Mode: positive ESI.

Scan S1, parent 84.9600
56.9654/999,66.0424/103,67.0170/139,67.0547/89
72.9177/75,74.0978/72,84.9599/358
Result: Mass differences fit CO to 56.9654. Retention time: 1.0 min.

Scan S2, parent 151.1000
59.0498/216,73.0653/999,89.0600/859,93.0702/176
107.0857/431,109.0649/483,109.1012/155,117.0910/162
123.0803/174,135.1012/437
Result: By mass alone: 109.1012 C8H13+, 107.0857 C8H11+, 93.0702 C7H9+. Retention time: 1.0 min.

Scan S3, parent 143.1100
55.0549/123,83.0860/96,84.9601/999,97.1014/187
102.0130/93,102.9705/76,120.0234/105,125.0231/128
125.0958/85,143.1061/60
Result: Not annotated. Retention time: 1.0 min.

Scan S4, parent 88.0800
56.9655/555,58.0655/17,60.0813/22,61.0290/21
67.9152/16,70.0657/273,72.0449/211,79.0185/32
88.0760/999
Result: Unassigned. Retention time: 1.0 min.

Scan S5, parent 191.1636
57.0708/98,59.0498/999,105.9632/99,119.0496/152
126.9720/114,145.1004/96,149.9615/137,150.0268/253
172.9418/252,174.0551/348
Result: Tentative composition C10H23O3+. Much of the strong signal is not assigned to this ion. Retention time: 1.0 min.

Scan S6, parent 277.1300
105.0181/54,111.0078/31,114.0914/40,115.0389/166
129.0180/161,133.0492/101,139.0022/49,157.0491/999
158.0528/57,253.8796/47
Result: By mass alone: 115.0389 C5H7O3+, 105.0181 C3H5O4+. Retention time: 1.0 min.

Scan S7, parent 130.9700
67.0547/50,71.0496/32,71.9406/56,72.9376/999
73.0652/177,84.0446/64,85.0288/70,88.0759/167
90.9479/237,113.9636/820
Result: Reads as inorganic or metal-containing ion. A better scan would help confirm this. Retention time: 1.0 min.

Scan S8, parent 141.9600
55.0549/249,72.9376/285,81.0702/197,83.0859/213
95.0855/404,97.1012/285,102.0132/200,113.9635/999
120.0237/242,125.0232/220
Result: No confident match or formula. Retention time: 1.0 min.

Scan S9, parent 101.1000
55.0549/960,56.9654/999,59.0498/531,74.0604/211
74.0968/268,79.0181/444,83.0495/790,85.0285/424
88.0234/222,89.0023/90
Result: No annotation. Retention time: 1.0 min.

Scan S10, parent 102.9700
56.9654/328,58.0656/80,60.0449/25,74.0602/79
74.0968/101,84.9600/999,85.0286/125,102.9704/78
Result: Reads as inorganic or metal-containing ion. A better scan would help confirm this. Retention time: 1.0 min.

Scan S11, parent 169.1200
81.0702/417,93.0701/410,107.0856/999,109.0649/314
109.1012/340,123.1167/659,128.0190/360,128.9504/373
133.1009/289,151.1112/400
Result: Ion C10H17O2+, likely [M+H]+ of C10H16O2; structure open. Retention time: 1.0 min.
Fragment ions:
  m/z 151.1112 C10H15O+ loss of H2O
  m/z 133.1009 C10H13+ loss of 2 H2O
  m/z 123.1167 C9H15+ loss of CH2O2
  m/z 109.1012 C8H13+ loss of C2H4O2
  m/z 109.0649 C7H9O+ loss of C3H8O
  m/z 107.0856 C8H11+ loss of C2H6O2
  m/z 93.0701 C7H9+ loss of C3H8O2
  m/z 81.0702 C6H9+ loss of C4H8O2

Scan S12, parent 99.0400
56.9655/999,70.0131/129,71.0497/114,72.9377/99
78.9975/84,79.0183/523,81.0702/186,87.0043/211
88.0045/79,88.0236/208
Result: Unassigned. Retention time: 1.0 min.

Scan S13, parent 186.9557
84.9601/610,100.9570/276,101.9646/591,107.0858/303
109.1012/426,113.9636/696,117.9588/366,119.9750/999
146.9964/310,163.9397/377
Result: Reads as inorganic or metal-containing ion. Retention time: 1.0 min.

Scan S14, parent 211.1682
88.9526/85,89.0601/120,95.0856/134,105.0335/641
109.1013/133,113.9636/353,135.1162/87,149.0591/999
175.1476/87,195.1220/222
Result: Ion C13H23O2+, likely [M+H]+ of C13H22O2; structure open. Much of the strong signal is not assigned to this ion. Retention time: 1.0 min.

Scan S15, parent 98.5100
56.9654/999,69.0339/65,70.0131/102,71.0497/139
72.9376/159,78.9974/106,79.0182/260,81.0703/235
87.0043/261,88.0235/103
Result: No annotation. Retention time: 1.0 min.

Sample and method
The study covers: Bacteria, Fungi
Instrument: Q Exactive Plus
Setting: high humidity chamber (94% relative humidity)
Material: building material coupon swab
Data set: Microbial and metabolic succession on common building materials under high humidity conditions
